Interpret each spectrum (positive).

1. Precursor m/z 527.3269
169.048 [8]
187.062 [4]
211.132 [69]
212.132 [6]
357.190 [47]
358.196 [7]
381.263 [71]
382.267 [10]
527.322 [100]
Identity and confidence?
[M+Na]+ of C26H48O9; probably Rha-C10-C10, CCCCCCCC(CC(=O)O)OC(=O)CC(CCCCCCC)OC1OC(C)C(O)C(O)C1O or a near isomer. Class: Fatty Acyls. (p = 0.80). tR 5.3 min.
Annotated peaks: 527.322 C26H48NaO9+ (precursor); 187.062 C8H11O5+
Structure candidates for C26H48O9 [M+Na]+, most likely first: Rha-C10-C10, CCCCCCCC(CC(=O)O)OC(=O)CC(CCCCCCC)OC1OC(C)C(O)C(O)C1O (80%); other (20%)

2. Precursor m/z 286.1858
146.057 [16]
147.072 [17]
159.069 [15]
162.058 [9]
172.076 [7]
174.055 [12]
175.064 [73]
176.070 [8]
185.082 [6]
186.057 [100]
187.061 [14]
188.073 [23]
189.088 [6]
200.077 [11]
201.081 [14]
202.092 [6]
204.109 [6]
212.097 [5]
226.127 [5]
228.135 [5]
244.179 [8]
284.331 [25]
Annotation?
Probably not a sample metabolite as such: calcium adduct ion, CaC15H29NNa+. (p = 0.79). tR 5.3 min.

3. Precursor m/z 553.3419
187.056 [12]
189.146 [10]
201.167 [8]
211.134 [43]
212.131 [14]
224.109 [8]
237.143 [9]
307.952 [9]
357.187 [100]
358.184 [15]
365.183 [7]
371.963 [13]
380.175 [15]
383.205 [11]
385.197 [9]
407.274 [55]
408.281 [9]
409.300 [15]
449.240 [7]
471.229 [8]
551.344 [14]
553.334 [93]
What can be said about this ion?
C28H50NaO9+; most likely C28H50O9 as [M+Na]+. No structure assigned. This scan alone may not settle the call. (p = 0.82). tR 5.4 min.
Annotated peaks: 553.334 C28H50NaO9+ (precursor); 409.300 C24H41O5+; 407.274 C22H40NaO5+; 365.183 C16H29O9+; 211.134 C12H19O3+
Structure candidates for C28H50O9 [M+Na]+, most likely first: CCCCCCC=CCC(CC(=O)OC(CCCCCCC)CC(=O)O)OC1OC(C)C(O)C(O)C1O (16%); CCCCCCCC=CC(CC(=O)O)OC(=O)CC(CCCCCCC)OC1OC(C)C(O)C(O)C1O (in silico) (5%); other (79%)

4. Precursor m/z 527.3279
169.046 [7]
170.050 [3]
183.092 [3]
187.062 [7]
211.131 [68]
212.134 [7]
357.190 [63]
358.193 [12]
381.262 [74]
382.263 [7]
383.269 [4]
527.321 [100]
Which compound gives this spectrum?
[M+Na]+ of C26H48O9; probably Rha-C10-C10, CCCCCCCC(CC(=O)O)OC(=O)CC(CCCCCCC)OC1OC(C)C(O)C(O)C1O or a near isomer. Class: Fatty Acyls. (p = 0.80). tR 5.1 min.
Annotated peaks: 527.321 C26H48NaO9+ (precursor); 187.062 C8H11O5+; 169.046 C6H10NaO4+
Structure candidates for C26H48O9 [M+Na]+, most likely first: Rha-C10-C10, CCCCCCCC(CC(=O)O)OC(=O)CC(CCCCCCC)OC1OC(C)C(O)C(O)C1O (80%); other (20%)

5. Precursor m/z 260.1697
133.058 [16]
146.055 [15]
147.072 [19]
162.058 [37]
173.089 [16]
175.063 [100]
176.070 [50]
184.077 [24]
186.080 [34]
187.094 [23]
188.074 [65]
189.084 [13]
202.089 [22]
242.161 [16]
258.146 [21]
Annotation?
Probably not a sample metabolite as such: calcium adduct ion, CaC15H26N+. This scan alone may not settle the call. (p = 0.71). tR 5.3 min.

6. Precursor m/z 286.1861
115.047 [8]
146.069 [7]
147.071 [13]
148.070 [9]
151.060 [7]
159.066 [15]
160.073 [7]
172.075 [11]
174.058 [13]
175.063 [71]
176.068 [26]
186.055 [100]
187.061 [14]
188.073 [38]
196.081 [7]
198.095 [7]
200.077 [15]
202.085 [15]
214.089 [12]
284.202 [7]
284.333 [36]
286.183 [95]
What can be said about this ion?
Probably not a sample metabolite as such: calcium adduct ion, CaC17H28N+. This scan alone may not settle the call. (p = 0.53). tR 5.4 min.

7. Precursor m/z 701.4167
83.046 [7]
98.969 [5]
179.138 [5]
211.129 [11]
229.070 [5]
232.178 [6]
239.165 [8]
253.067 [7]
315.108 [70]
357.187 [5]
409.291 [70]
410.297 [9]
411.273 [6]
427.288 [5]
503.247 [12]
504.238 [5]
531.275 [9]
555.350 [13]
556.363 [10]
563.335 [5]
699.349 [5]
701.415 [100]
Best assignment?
[M+Na]+ of C34H62O13; a weak lead is CCCCCCCCCC(CC(=O)O)OC(=O)CC(CCCCCCC)OC1OC(C)C(O)C(O)C1OC1OC(C)C(O)C(O)C1O or something close to it. Class: Fatty Acyls. (p = 0.52). tR 5.3 min.
Annotated peaks: 701.415 C34H62NaO13+ (precursor); 563.335 C26H52NaO11+; 555.350 C28H52NaO9+; 427.288 C20H43O9+; 239.165 C14H23O3+; 211.129 C10H20NaO3+; 98.969 CNaO4+; 83.046 C3H8NaO+
Structure candidates for C34H62O13 [M+Na]+, most likely first: CCCCCCCCCC(CC(=O)O)OC(=O)CC(CCCCCCC)OC1OC(C)C(O)C(O)C1OC1OC(C)C(O)C(O)C1O (38%); other (62%)

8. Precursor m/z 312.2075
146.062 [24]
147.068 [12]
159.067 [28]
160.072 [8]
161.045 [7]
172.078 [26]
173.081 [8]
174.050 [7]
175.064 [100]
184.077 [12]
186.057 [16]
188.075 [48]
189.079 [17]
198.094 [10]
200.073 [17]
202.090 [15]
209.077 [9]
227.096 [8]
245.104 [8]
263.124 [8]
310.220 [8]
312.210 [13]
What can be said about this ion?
Probably not a sample metabolite as such: calcium adduct ion, CaC13H33N2O2Na+. (p = 0.59). tR 5.1 min.

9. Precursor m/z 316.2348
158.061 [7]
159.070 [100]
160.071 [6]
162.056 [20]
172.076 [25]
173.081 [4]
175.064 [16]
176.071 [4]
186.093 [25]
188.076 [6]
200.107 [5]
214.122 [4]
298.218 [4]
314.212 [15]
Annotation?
Probably not a sample metabolite as such: magnesium adduct ion, MgC16H33N2ONa+. (p = 0.55). tR 5.1 min.

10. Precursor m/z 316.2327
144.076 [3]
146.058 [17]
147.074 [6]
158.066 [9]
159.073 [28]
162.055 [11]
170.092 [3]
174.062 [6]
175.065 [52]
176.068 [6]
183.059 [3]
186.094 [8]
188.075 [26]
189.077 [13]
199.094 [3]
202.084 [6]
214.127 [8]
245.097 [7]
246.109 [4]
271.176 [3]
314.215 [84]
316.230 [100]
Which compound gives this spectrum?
Tentative composition C20H30NO2+. tR 5.2 min.

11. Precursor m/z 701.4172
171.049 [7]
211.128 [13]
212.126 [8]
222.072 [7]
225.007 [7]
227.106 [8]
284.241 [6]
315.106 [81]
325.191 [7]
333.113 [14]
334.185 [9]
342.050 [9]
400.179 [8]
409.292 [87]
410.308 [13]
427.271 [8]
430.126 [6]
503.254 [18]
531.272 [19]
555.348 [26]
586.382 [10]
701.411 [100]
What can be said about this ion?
[M+Na]+ of C34H62O13; a weak lead is CCCCCCCCCC(CC(=O)O)OC(=O)CC(CCCCCCC)OC1OC(C)C(O)C(O)C1OC1OC(C)C(O)C(O)C1O or something close to it. This scan alone may not settle the call. (p = 0.52). tR 5.4 min.
Annotated peaks: 701.411 C34H62NaO13+ (precursor); 555.348 C28H52NaO9+; 531.272 C24H44NaO11+; 503.254 C24H39O11+; 211.128 C10H20NaO3+; 171.049 C4H11O7+
Structure candidates for C34H62O13 [M+Na]+, most likely first: CCCCCCCCCC(CC(=O)O)OC(=O)CC(CCCCCCC)OC1OC(C)C(O)C(O)C1OC1OC(C)C(O)C(O)C1O (34%); other (66%)

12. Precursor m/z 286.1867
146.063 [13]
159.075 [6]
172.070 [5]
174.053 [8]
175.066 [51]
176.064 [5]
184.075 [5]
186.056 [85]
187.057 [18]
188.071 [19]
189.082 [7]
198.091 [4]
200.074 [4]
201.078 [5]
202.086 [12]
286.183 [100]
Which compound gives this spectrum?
Probably not a sample metabolite as such: calcium adduct ion, CaC15H29NNa+. (p = 0.79). tR 5.1 min.

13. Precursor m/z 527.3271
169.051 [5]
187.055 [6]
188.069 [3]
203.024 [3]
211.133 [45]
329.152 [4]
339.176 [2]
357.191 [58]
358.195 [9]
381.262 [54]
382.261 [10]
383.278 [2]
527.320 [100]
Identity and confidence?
[M+Na]+ of C26H48O9; probably Rha-C10-C10, CCCCCCCC(CC(=O)O)OC(=O)CC(CCCCCCC)OC1OC(C)C(O)C(O)C1O or a near isomer. (p = 0.79). tR 5.3 min.
Annotated peaks: 527.320 C26H48NaO9+ (precursor); 381.262 C20H38NaO5+; 339.176 C16H28NaO6+; 169.051 C8H9O4+
Structure candidates for C26H48O9 [M+Na]+, most likely first: Rha-C10-C10, CCCCCCCC(CC(=O)O)OC(=O)CC(CCCCCCC)OC1OC(C)C(O)C(O)C1O (79%); other (21%)

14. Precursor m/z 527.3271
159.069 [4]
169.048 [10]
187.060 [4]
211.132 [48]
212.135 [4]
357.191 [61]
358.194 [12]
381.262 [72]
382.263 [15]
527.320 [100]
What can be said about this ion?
[M+Na]+ of C26H48O9; probably Rha-C10-C10, CCCCCCCC(CC(=O)O)OC(=O)CC(CCCCCCC)OC1OC(C)C(O)C(O)C1O or a near isomer. Class: Fatty Acyls. (p = 0.80). tR 5.2 min.
Annotated peaks: 527.320 C26H48NaO9+ (precursor); 381.262 C20H38NaO5+
Structure candidates for C26H48O9 [M+Na]+, most likely first: Rha-C10-C10, CCCCCCCC(CC(=O)O)OC(=O)CC(CCCCCCC)OC1OC(C)C(O)C(O)C1O (80%); other (20%)

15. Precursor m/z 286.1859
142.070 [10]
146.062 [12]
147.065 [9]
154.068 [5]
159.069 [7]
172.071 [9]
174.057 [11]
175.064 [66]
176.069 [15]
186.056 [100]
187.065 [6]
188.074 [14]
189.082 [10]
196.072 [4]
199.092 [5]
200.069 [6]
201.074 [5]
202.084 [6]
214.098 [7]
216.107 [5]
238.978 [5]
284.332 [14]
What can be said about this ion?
Probably not a sample metabolite as such: calcium adduct ion, CaC17H28N+. This scan alone may not settle the call. (p = 0.57). tR 5.2 min.

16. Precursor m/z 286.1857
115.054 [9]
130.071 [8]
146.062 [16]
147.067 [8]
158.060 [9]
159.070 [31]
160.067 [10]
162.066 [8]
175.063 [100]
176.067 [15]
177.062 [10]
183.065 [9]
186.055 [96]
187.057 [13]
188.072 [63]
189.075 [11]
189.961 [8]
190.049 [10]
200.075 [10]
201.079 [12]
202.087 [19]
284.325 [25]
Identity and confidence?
Probably not a sample metabolite as such: calcium adduct ion, CaC17H28N+. This scan alone may not settle the call. (p = 0.59). tR 5.3 min.

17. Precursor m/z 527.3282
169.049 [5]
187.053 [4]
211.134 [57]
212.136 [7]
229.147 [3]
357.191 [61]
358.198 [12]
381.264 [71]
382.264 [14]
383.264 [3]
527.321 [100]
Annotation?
[M+Na]+ of C26H48O9; probably Rha-C10-C10, CCCCCCCC(CC(=O)O)OC(=O)CC(CCCCCCC)OC1OC(C)C(O)C(O)C1O or a near isomer. Class: Fatty Acyls. (p = 0.80). tR 5.2 min.
Annotated peaks: 527.321 C26H48NaO9+ (precursor); 383.264 C18H39O8+; 211.134 C12H19O3+
Structure candidates for C26H48O9 [M+Na]+, most likely first: Rha-C10-C10, CCCCCCCC(CC(=O)O)OC(=O)CC(CCCCCCC)OC1OC(C)C(O)C(O)C1O (80%); other (20%)

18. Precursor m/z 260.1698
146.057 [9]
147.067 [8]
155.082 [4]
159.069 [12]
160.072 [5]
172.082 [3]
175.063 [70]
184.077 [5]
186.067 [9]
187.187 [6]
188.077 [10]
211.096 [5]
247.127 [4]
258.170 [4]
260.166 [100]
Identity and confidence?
Probably not a sample metabolite as such: calcium adduct ion, CaC15H26N+. (p = 0.53). tR 5.1 min.

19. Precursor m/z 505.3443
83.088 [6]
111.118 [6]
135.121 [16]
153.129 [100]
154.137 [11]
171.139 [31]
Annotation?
[M+H]+ of C26H48O9; probably Rha-C10-C10, CCCCCCCC(CC(=O)O)OC(=O)CC(CCCCCCC)OC1OC(C)C(O)C(O)C1O or a near isomer. Class: Fatty Acyls. (p = 0.78). tR 5.3 min.
Annotated peaks: 171.139 C10H19O2+; 153.129 C10H17O+; 111.118 C8H15+
Structure candidates for C26H48O9 [M+H]+, most likely first: Rha-C10-C10, CCCCCCCC(CC(=O)O)OC(=O)CC(CCCCCCC)OC1OC(C)C(O)C(O)C1O (78%); other (22%)

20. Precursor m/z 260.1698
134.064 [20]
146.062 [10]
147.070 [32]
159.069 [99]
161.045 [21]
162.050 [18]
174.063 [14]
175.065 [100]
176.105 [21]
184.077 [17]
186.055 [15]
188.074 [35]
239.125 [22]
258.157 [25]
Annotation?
Probably not a sample metabolite as such: calcium adduct ion, CaC15H26N+. (p = 0.53). tR 5.2 min.

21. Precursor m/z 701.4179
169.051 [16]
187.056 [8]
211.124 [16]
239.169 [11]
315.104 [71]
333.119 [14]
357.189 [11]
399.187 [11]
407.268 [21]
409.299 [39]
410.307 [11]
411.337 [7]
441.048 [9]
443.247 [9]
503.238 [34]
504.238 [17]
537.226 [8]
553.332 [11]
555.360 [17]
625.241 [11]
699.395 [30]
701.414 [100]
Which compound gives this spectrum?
C34H62NaO13+; most likely C34H62O13 as [M+Na]+. No structure assigned. This scan alone may not settle the call. (p = 0.79). tR 5.2 min.
Annotated peaks: 701.414 C34H62NaO13+ (precursor); 553.332 C28H50NaO9+; 443.247 C19H39O11+; 409.299 C24H41O5+; 407.268 C20H39O8+; 399.187 C16H31O11+; 169.051 C8H9O4+
Structure candidates for C34H62O13 [M+Na]+, most likely first: CCCCCCCCCC(CC(=O)O)OC(=O)CC(CCCCCCC)OC1OC(C)C(O)C(O)C1OC1OC(C)C(O)C(O)C1O (24%); other (76%)

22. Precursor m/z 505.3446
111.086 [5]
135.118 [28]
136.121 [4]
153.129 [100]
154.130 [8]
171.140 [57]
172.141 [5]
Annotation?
[M+H]+ of C26H48O9; probably Rha-C10-C10, CCCCCCCC(CC(=O)O)OC(=O)CC(CCCCCCC)OC1OC(C)C(O)C(O)C1O or a near isomer. (p = 0.79). tR 5.2 min.
Annotated peaks: 171.140 C10H19O2+; 153.129 C10H17O+; 135.118 C10H15+
Structure candidates for C26H48O9 [M+H]+, most likely first: Rha-C10-C10, CCCCCCCC(CC(=O)O)OC(=O)CC(CCCCCCC)OC1OC(C)C(O)C(O)C1O (79%); other (21%)

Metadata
Species: Pseudomonas aeruginosa
Instrument: microTOF LC
Study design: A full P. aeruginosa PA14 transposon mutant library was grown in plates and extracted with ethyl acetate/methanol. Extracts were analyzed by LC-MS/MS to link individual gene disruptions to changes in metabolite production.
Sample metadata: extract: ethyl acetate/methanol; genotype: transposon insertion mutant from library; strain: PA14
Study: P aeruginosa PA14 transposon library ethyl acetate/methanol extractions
